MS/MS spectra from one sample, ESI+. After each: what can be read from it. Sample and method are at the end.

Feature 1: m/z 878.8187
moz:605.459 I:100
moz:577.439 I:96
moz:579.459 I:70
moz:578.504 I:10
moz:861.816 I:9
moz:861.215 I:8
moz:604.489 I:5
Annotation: Ion formula probably C55H108NO6+. Some main peaks are unassigned, so the spectrum may be mixed. Eluted at 1175 s.

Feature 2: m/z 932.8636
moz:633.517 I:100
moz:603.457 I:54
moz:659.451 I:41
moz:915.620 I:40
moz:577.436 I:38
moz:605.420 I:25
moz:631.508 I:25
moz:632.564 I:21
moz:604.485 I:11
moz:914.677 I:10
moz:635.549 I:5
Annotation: Ion formula probably C59H114NO6+. Some main peaks are unassigned, so the spectrum may be mixed. Eluted at 1199 s.

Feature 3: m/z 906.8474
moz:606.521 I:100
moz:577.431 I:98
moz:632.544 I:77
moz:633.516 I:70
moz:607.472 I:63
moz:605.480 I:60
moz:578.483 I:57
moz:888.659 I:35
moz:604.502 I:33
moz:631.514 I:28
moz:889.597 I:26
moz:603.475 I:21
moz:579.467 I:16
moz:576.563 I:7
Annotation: Ion C57H112NO6+, likely [M+NH4]+ of C57H108O6; structure open. Some main peaks are unassigned, so the spectrum may be mixed. Eluted at 1187 s.

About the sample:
Organism: Mus musculus
MS platform: LTQ-FT Thermo Scientific
Study design: Lipid droplets were isolated from hepatocytes of mice that were fed normal chow, fasted, or fed a high-fat diet. Lipidomic profiles of triacylglycerols and phospholipids were compared to see how nutritional stress changes the lipid droplet lipidome.
Material: hepatocyte lipid droplets
Treatment: fed high-fat diet
Method: phospholipid positive mode LC-MS, FT-ICR
Genotype: wild type
Project: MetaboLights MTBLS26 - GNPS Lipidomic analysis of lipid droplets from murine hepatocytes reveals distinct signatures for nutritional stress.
